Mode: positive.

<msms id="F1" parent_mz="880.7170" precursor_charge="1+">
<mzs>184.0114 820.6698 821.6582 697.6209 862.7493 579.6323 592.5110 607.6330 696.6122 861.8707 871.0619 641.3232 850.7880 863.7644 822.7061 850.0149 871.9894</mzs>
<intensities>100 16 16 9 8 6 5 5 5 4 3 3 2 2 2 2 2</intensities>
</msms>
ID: The ion is C52H99NO7P+. A better scan would help confirm this. Eluted at 1456 s.

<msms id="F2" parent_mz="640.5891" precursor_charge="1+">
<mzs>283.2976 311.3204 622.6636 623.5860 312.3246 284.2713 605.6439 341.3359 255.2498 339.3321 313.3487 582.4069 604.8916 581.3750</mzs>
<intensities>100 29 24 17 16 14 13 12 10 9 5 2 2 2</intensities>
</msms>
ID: The ion is C39H78NO5+. A better scan would help confirm this. Eluted at 1457 s.

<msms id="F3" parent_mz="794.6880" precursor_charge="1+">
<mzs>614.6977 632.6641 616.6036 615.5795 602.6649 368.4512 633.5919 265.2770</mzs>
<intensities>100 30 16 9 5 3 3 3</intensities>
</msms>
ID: The ion is C48H92NO7+. A better scan would help confirm this. Eluted at 1462 s.

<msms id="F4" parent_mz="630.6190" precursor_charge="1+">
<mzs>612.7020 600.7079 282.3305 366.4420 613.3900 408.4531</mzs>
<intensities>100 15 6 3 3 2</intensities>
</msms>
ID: The ion is C42H80NO2+. A better scan would help confirm this. Much of the strong signal is not assigned to this ion. Eluted at 1466 s.

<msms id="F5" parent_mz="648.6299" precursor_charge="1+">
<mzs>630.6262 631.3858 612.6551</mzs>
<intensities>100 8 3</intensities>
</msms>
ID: Best ion formula, uncertain: C42H82NO3+. Eluted at 1466 s.

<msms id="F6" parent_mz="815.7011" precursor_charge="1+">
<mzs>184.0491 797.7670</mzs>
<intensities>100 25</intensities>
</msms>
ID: Likely the lipid SM 42:1;O2 (C47H95N2O6P, [M+H]+). Eluted at 1468 s.

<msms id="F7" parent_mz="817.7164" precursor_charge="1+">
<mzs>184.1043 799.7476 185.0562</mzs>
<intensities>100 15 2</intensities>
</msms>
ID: Best ion formula, uncertain: C47H98N2O6P+. A better scan would help confirm this. Much of the strong signal is not assigned to this ion. Eluted at 1471 s.

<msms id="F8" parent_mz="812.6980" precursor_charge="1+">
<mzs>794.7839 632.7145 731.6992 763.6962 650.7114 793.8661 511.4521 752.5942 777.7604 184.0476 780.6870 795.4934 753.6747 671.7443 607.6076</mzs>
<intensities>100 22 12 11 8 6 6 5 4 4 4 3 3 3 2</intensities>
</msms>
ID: Best ion formula, uncertain: C48H94NO8+. A better scan would help confirm this. Much of the strong signal is not assigned to this ion. Eluted at 1471 s.

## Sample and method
Sample origin: Homo sapiens
Mass spectrometer: LTQ Velos ETD
Study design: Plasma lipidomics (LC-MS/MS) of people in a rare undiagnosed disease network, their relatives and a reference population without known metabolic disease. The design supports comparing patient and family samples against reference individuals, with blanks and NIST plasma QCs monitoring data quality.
Sample: method: LC-MS/MS lipidomics positive mode; material: blood plasma; clinical group: reference population, no known metabolic disease
Project: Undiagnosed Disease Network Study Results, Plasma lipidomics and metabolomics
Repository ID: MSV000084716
